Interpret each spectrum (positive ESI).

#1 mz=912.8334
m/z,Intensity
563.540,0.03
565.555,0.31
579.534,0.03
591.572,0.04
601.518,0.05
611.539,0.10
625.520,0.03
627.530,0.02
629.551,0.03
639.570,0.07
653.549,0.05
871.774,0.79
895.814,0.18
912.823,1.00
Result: Best ion formula, uncertain: C59H110NO5+. This scan alone may not settle the call. Eluted at 10.9 min.

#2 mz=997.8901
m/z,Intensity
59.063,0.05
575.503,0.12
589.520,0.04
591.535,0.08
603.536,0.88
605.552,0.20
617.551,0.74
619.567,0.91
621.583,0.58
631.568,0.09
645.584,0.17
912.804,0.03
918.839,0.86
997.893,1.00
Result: Best ion formula, uncertain: C63H117N2O6+. Another ion of the same compound would help confirm this. Eluted at 10.9 min.
Assigned peaks: m/z 997.893 C63H117N2O6+ (precursor); m/z 645.584 C42H77O4+; m/z 631.568 C41H75O4+; m/z 621.583 C40H77O4+; m/z 619.567 C40H75O4+; m/z 617.551 C40H73O4+; m/z 605.552 C39H73O4+; m/z 603.536 C39H71O4+; m/z 589.520 C38H69O4+

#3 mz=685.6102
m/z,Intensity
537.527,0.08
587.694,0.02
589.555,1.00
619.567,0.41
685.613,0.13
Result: Formula candidates: C40H81N2O6+ (88% of fragment height); C45H81O4+ (88% of fragment height). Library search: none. Eluted at 10.9 min.

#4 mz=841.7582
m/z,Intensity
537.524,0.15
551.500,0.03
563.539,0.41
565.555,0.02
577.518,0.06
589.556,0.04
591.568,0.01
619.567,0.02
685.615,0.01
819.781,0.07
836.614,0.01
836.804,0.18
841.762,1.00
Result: Best ion formula, uncertain: C53H102NaO5+. Eluted at 10.9 min.
Assigned peaks: m/z 841.762 C53H102NaO5+ (precursor); m/z 565.555 C37H73O3+; m/z 551.500 C33H68NaO4+; m/z 537.524 C35H69O3+

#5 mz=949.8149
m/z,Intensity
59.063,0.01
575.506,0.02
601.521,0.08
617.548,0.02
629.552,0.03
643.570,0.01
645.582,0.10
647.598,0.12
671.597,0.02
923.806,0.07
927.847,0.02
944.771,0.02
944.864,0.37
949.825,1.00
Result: Best ion formula, uncertain: C60H110NaO6+. Another ion of the same compound would help confirm this. Eluted at 10.9 min.
Assigned peaks: m/z 949.825 C60H110NaO6+ (precursor); m/z 601.521 C39H69O4+; m/z 575.506 C37H67O4+

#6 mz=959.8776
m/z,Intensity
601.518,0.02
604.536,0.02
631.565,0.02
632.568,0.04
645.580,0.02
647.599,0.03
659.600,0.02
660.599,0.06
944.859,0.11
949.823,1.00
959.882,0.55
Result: The ion is C60H115N2O6+. Another ion of the same compound would help confirm this. Much of the strong signal is not assigned to this ion. Eluted at 10.9 min.

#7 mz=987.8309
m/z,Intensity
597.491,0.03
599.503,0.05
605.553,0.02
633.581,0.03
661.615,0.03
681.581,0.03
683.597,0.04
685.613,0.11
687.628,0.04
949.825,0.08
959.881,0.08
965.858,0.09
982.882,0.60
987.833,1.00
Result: Best ion formula, uncertain: C63H112NaO6+. Another ion of the same compound would help confirm this. Eluted at 10.9 min.

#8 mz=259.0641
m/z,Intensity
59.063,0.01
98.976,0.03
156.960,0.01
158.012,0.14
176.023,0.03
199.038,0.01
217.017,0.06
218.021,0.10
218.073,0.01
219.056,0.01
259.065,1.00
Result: Reads as iron adduct ion (FeC13H17NO+). Eluted at 11.1 min.

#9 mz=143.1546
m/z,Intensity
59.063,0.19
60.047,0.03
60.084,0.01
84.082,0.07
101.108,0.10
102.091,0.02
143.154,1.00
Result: Likely formula C8H18N2 ([M+H]+, ion C8H19N2+). Eluted at 12.9 min.

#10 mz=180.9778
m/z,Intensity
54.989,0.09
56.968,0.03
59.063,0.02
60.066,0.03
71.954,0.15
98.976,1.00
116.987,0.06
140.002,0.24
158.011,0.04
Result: Reads as inorganic or metal-containing ion. Eluted at 13.0 min.

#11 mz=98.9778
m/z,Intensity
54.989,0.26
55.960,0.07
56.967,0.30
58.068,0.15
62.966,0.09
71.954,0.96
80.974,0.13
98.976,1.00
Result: Reads as inorganic or metal-containing ion. Eluted at 13.1 min.

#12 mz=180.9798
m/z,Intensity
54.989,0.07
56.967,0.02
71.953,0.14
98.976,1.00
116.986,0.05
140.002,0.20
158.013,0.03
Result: Reads as inorganic or metal-containing ion. Eluted at 13.2 min.

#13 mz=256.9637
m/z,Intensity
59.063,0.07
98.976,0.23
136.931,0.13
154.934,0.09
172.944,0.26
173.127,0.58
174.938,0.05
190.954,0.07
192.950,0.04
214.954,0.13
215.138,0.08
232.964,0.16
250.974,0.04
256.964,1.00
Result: Reads as inorganic or metal-containing ion. Eluted at 13.3 min.

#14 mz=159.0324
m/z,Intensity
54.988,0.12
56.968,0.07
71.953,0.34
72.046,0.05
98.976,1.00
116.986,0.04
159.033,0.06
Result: Reads as inorganic or metal-containing ion. Eluted at 13.3 min.

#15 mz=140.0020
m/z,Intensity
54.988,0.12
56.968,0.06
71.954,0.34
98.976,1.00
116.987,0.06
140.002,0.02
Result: Reads as inorganic or metal-containing ion. Eluted at 13.4 min.

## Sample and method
Organism: Rattus norvegicus
Preparation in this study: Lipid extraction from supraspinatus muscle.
This injection: time: 30 days after surgery; material: supraspinatus muscle; setting: right shoulder; health: rotator cuff tear
Dataset: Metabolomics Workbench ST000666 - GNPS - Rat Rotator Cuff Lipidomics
